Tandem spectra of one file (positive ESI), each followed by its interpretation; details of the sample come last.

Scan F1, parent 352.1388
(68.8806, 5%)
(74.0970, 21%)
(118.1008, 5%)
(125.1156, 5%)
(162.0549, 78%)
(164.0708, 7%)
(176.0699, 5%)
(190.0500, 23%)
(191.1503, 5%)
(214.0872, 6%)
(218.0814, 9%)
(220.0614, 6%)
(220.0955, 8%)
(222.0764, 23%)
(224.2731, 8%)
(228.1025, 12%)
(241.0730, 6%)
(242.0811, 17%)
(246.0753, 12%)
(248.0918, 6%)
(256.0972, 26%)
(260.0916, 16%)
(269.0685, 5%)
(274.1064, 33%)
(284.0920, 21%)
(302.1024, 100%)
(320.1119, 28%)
Best ion formula, uncertain: C17H22NO7+. Confidence 0.83. Elutes at 7.9 min.
Peak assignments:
- 302.1024: C16H16NO5+
- 284.0920: C16H14NO4+
- 260.0916: C14H14NO4+
- 256.0972: C15H14NO3+
- 248.0918: C13H14NO4+
- 242.0811: C14H12NO3+
- 228.1025: C14H14NO2+
- 222.0764: C11H12NO4+
- 220.0614: C11H10NO4+
- 218.0814: C12H12NO3+
- 214.0872: C13H12NO2+
- 190.0500: C10H8NO3+
- 164.0708: C9H10NO2+
- 162.0549: C9H8NO2+
- 74.0970: C4H12N+

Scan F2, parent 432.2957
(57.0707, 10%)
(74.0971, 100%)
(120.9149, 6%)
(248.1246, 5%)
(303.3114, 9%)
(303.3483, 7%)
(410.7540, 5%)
By mass alone: 74.0971 C4H12N+. Candidate ion formulas, none certain: C22H42NO7+ (39% of fragment height). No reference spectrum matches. Elutes at 8.0 min.

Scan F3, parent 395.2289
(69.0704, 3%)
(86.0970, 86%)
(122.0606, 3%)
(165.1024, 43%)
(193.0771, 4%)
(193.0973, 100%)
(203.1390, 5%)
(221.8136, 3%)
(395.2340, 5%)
Likely formula C19H30N4O5 ([M+H]+, ion C19H31N4O5+). Confidence 0.71. Elutes at 8.0 min.
Peak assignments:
- 395.2340: precursor
- 203.1390: C9H19N2O3+
- 193.0973: C10H13N2O2+
- 193.0771: C13H9N2+
- 165.1024: C9H13N2O+
- 86.0970: C5H12N+
Chance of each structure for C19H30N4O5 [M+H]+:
- JBIR-56, CCc1[nH]c(=O)c(C(C)C)nc1C(=O)NC(CC(C)C)C(=O)NC(C)C(=O)O (39%)
- none of these (61%)

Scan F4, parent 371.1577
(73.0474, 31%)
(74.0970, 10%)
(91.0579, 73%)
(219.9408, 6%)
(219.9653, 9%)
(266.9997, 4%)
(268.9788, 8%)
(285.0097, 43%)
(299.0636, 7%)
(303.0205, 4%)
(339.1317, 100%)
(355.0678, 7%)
The ion is C18H24N2NaO5+. Another ion of the same compound would help confirm this. Some main peaks are unassigned, so the spectrum may be mixed. Elutes at 8.0 min.

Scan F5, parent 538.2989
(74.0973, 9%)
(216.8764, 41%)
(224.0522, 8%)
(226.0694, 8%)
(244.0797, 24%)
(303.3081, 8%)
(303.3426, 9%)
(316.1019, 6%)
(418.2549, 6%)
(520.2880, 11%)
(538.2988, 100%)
The ion is C26H45NNaO9+. Another ion of the same compound would help confirm this. Confidence 0.93. Elutes at 8.1 min.
Peak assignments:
- 538.2988: precursor
- 520.2880: C26H43NNaO8+
- 316.1019: C11H19NNaO8+
- 244.0797: C8H15NNaO6+
- 226.0694: C8H13NNaO5+
- 74.0973: C4H12N+

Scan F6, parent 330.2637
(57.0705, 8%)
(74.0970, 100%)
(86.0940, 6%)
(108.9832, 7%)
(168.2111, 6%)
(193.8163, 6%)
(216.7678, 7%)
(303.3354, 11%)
By mass alone: 74.0970 C4H12N+. Candidate ion formulas, none certain: C18H36NO4+ (35% of fragment height). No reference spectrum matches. Elutes at 8.1 min.

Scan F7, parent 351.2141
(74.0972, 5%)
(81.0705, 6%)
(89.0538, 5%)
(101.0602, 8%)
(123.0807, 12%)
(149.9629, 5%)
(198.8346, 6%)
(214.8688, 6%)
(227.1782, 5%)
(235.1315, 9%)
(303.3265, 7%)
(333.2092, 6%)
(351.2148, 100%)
Best ion formula, uncertain: C18H32NaO5+. This spectrum alone may not be enough to confirm it. Elutes at 8.2 min.

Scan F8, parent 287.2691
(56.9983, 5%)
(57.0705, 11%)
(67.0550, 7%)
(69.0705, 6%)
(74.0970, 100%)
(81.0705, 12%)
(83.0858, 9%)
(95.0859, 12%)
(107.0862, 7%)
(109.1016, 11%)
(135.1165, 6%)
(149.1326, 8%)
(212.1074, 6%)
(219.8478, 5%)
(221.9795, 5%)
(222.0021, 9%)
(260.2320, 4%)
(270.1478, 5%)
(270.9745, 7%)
Best ion formula, uncertain: C16H35N2O2+. Confidence 0.60. Elutes at 8.3 min.
Peak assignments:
- 149.1326: C11H17+
- 135.1165: C10H15+
- 109.1016: C8H13+
- 107.0862: C8H11+
- 95.0859: C7H11+
- 83.0858: C6H11+
- 81.0705: C6H9+
- 74.0970: C4H12N+
- 69.0705: C5H9+
- 67.0550: C5H7+
- 57.0705: C4H9+

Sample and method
Source: Tolypothrix tenuis SAG 94.79
Instrument: Q Exactive HF
Preparation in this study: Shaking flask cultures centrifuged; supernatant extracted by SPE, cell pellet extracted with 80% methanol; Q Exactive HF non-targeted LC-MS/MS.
Sample metadata: setting: shaking flask culture; extract: solid phase extraction; material: culture supernatant
Data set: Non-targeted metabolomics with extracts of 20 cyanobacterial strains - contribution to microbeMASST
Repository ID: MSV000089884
